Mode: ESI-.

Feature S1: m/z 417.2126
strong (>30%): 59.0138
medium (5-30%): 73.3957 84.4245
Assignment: Composition C20H33O9-; not identified further. This scan alone may not settle the call. Confidence 0.90. The spectrum may be mixed. It comes off at 282 s. Collision energy 30.
Fragment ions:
- 59.0138: C2H3O2-

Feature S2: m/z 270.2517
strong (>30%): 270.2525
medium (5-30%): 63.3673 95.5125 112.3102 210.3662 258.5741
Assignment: Best ion formula, uncertain: C17H33O2-. The selected precursor is its M+1 isotope peak. It comes off at 282 s. Collision energy 30.

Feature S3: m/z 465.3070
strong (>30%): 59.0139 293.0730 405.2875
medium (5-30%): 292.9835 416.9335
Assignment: Neutral losses: C2H4O2 to 405.2875. No confident formula. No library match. The spectrum may be mixed. It comes off at 283 s. Collision energy 30.

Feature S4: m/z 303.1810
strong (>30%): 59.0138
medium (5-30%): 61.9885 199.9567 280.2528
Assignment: Best ion formula, uncertain: C15H27O6-. Confidence 0.88. The spectrum may be mixed. It comes off at 284 s. Collision energy 30.
Fragment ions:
- 59.0138: C2H3O2-

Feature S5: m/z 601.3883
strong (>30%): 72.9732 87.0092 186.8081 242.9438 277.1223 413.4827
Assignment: Best ion formula, uncertain: C31H57N2O7S-. Another ion of the same compound would help confirm this. Some main peaks are unassigned, so the spectrum may be mixed. The spectrum may be mixed. It comes off at 284 s. Collision energy 30.

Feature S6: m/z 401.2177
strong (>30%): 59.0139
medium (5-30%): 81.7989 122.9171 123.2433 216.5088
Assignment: Composition C20H33O8-; not identified further. This scan alone may not settle the call. Confidence 0.92. The spectrum may be mixed. It comes off at 285 s. Collision energy 30.
Fragment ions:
- 59.0139: C2H3O2-

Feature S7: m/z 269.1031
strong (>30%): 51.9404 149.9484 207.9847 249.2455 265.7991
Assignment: Composition C13H17O6-; not identified further. This scan alone may not settle the call. The spectrum may be mixed. It comes off at 286 s. Collision energy 30.

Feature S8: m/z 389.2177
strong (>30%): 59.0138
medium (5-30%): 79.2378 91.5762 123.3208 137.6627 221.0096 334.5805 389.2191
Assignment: Composition C19H33O8-; not identified further. This scan alone may not settle the call. Confidence 0.96. The spectrum may be mixed. It comes off at 287 s. Collision energy 30.
Fragment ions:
- 59.0138: C2H3O2-
- 389.2191: C19H33O8- (precursor)

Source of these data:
Organism or sample type: Caenorhabditis elegans
Instrument: Thermo Orbitrap ID-X Tribrid
Study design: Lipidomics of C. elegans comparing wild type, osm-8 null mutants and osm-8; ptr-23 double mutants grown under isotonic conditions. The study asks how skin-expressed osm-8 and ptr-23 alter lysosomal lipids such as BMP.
Material: whole worms (day 1 adults)
Medium: NGM plates with OP50, 51 mM NaCl
Method: negative mode lipidomics, C18
Genotype: wild type
Time: day 1 adult
Data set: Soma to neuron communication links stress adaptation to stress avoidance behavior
